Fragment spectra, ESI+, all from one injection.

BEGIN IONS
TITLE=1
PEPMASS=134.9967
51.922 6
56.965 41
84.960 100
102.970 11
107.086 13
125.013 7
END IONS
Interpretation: Likely calcium adduct ion: CaC2H7O4+. (p = 0.78) The spectrum may be mixed. Observed at 0.6 min. CE 35.

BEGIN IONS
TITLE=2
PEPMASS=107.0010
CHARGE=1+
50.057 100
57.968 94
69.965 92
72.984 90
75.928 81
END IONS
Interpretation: Reads as inorganic or metal-containing ion. (p = 0.65). Observed at 0.6 min. CE 35.

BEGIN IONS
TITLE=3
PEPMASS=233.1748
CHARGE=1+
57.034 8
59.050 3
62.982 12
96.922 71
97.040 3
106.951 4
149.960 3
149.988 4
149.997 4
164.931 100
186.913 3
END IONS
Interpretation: Best ion formula, uncertain: C12H25O4+. This scan alone may not settle the call. Some main peaks are unassigned, so the spectrum may be mixed. Observed at 0.6 min. CE 35.

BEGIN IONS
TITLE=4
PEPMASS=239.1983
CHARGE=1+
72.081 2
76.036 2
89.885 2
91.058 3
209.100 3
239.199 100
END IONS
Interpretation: Reads as siloxane background ion. This scan alone may not settle the call. (p = 0.93). Observed at 0.6 min. CE 35.

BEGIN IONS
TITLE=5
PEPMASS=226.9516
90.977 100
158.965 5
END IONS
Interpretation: Likely salt cluster ion: C3H3O6Na4+. (p = 0.97). Observed at 0.6 min. CE 35.

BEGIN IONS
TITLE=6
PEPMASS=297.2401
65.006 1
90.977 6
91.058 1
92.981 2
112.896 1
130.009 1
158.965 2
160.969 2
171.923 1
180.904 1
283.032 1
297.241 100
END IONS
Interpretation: The ion is C16H34NaO3+. This ion alone may not settle the call. Observed at 0.6 min. CE 35.

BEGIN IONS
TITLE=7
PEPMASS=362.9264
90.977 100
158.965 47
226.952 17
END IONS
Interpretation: Reads as inorganic or metal-containing ion. (p = 0.80). Observed at 0.6 min. CE 35.

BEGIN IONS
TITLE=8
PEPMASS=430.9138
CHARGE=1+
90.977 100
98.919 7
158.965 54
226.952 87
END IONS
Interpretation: Likely salt cluster ion: C6H6O12Na7+. (p = 0.84). Observed at 0.6 min. CE 35.

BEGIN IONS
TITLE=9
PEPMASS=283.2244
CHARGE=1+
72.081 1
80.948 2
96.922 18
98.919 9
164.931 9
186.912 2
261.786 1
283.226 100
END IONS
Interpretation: The ion is C15H32NaO3+. This ion alone may not settle the call. Observed at 0.6 min. CE 35.

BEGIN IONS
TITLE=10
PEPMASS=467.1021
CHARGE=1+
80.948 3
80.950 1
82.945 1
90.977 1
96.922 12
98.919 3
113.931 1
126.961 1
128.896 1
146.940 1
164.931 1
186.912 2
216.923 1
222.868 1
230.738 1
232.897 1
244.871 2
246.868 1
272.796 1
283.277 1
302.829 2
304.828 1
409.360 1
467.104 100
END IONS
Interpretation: Reads as inorganic or metal-containing ion. (p = 0.80). Observed at 0.6 min. CE 35.

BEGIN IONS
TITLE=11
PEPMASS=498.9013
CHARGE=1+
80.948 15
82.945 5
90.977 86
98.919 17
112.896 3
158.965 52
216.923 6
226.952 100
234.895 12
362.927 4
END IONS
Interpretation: Likely salt cluster ion: C7H3O10F6Na6+. (p = 0.96). Observed at 0.6 min. CE 35.

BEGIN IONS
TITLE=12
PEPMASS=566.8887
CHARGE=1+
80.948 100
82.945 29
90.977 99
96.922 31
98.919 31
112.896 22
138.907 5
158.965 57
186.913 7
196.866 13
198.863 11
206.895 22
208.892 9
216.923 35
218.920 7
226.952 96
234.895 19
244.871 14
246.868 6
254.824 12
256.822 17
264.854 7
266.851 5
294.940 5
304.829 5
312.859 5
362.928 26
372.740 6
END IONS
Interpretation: Reads as inorganic or metal-containing ion. (p = 0.65). Observed at 0.6 min. CE 35.

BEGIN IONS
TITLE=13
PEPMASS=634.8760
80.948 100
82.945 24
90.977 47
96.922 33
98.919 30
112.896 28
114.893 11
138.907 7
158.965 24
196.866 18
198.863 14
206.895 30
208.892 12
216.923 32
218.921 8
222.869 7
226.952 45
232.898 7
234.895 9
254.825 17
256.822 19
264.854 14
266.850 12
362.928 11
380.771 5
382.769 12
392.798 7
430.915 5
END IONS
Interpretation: Reads as inorganic or metal-containing ion. (p = 0.65). Observed at 0.6 min. CE 35.

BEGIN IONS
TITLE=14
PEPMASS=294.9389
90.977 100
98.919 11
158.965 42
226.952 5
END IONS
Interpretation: Reads as inorganic or metal-containing ion. (p = 0.80). Observed at 0.6 min. CE 35.

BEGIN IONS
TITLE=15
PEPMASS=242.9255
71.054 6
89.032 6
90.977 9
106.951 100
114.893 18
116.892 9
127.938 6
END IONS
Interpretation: Reads as inorganic or metal-containing ion. (p = 0.80). Observed at 0.6 min. CE 35.

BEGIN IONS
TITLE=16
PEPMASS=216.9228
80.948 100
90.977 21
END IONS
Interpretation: Likely salt cluster ion: C2O2ClF3Na3+. (p = 0.97). Observed at 0.6 min. CE 35.

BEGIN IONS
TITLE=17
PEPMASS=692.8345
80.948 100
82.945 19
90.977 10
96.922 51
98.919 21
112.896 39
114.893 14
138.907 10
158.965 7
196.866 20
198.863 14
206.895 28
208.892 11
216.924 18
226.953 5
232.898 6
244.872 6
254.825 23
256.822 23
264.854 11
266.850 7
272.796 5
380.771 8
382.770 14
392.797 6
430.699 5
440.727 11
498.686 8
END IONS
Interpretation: Reads as inorganic or metal-containing ion. (p = 0.80) The spectrum may be mixed. Observed at 0.6 min. CE 35.

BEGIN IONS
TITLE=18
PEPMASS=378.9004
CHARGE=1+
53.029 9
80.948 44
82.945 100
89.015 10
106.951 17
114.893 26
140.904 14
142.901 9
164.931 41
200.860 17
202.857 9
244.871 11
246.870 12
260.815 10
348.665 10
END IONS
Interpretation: Reads as inorganic or metal-containing ion. (p = 0.80). Observed at 0.6 min. CE 35.

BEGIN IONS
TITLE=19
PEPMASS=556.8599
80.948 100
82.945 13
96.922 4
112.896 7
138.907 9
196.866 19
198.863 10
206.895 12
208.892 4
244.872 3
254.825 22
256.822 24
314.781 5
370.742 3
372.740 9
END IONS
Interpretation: Reads as inorganic or metal-containing ion. (p = 0.80) The spectrum may be mixed. Observed at 0.7 min. CE 35.

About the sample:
Organism or sample type: Vibrio cholerae
Mass spectrometer: Thermo Fusion Orbitrap
Run details: strain: N16961 background; material: bacterial cells; method: rp pos; sample source: Bacterial origin; factor: mutanat
Dataset: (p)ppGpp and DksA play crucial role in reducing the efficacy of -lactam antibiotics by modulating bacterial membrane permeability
